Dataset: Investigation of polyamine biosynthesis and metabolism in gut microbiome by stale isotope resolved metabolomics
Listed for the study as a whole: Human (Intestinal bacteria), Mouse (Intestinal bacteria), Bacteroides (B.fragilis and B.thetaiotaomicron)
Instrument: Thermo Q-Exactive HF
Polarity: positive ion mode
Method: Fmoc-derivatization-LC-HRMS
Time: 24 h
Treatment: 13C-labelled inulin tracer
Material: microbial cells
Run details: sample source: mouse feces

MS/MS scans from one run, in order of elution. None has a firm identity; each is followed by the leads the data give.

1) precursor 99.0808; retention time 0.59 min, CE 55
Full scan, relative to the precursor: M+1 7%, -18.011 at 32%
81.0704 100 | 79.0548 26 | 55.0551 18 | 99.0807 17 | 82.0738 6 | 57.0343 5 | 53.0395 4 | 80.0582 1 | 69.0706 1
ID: Neutral losses: H2O to 81.0704. Low-mass fragments fit 81.0704 C6H9+.

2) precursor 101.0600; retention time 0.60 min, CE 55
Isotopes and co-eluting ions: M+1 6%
73.0655 100 (C4H9O+ (CO lost)) | 97.0080 27 | 59.0500 17 (C3H7O+ (C2H2O lost)) | 55.0551 14 (C4H7+ (CH2O2 lost)) | 69.0342 10 (C4H5O+ (CH4O lost)) | 78.9976 10 | 101.0600 9 (C5H9O2+ (precursor)) | 57.0708 6 (C4H9+ (CO2 lost)) | 82.0737 5 | 60.9872 5 | 74.0608 4 | 74.0688 3 | 83.0862 3 | 74.0971 2 | 83.0496 1 | 56.0583 1 | 80.0581 1 | 58.0661 1
ID: Best ion formula, uncertain: C5H9O2+. (p = 0.70).
Possible structures for C5H8O2 [M+H]+ (probability): Acetylacetone, CC(=O)CC(C)=O (0.28); other (0.72)

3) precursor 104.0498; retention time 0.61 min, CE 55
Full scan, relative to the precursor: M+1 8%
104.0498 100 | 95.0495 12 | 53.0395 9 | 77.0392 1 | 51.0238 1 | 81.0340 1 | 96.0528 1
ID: Ion formula C7H6N+; adduct and structure open.

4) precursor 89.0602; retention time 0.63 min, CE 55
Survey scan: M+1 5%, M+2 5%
61.0292 100 (C2H5O2+ (C2H4 lost)) | 72.9377 5 | 89.0602 5 (C4H9O2+ (precursor)) | 87.0046 4 | 71.0499 4 | 72.0451 3 | 57.0343 3 | 71.9300 3 | 62.0326 2 | 72.0814 2
ID: Likely formula C4H8O2 ([M+H]+, ion C4H9O2+). (p = 0.76).
Possible structures for C4H8O2 [M+H]+ (probability): Ethyl acetate, CCOC(C)=O (0.41); 2-methoxy-3-methyloxirane, COC1OC1C (0.05); 2-methyloxetan-2-ol, CC1(O)CCO1 (0.04); other (0.50)

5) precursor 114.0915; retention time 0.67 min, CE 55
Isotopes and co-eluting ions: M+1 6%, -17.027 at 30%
114.0915 100 (C6H12NO+ (precursor)) | 55.0551 36 (C4H7+ (C2H5NO lost)) | 72.9378 29 | 69.0706 21 (C5H9+ (CH3NO lost)) | 91.0578 18 | 59.0500 15 (C3H7O+ (C3H5N lost)) | 79.0548 14 (C6H7+ (H2O + NH3 lost)) | 90.9482 10 | 96.0812 9 (C6H10N+ (H2O lost)) | 67.0549 8 (C5H7+ (CH5NO lost)) | 73.0474 7 | 95.0861 5 | 96.0447 3 | 56.9656 3 | 97.0651 3 (C6H9O+ (NH3 lost)) | 73.0655 2 (C4H9O+ (C2H3N lost)) | 57.0344 2 (C3H5O+ (C3H7N lost)) | 57.0707 2 (C4H9+ (C2H3NO lost)) | 108.9583 2 | 55.0188 1 | 71.0499 1 | 68.0504 1 | 72.0813 1 | 86.0970 1 | 53.0394 1 | 71.0862 1 | 67.9356 1 | 95.0498 1 | 55.9354 1 | 92.0572 1 | 73.9307 1 | 70.0659 1 | 97.1018 1 | 75.0266 1 | 74.0069 1
ID: Likely formula C6H11NO ([M+H]+, ion C6H12NO+). (p = 0.84).
Possible structures for C6H11NO [M+H]+ (probability): Caprolactam, OC1=NCCCCC1 (0.42); other (0.58)

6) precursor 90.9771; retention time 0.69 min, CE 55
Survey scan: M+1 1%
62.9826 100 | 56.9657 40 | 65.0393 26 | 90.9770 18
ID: Likely inorganic or metal-containing ion. (p = 0.80)

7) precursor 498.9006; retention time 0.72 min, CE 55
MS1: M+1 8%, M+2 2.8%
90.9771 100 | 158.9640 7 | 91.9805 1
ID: Reads as salt cluster ion (C7H3O10F6Na6+). This scan alone may not settle the call. (p = 0.83)

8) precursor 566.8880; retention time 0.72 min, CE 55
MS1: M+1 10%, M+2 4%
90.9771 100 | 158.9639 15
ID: Reads as salt cluster ion (C8H8O16Na9+). (p = 0.91)
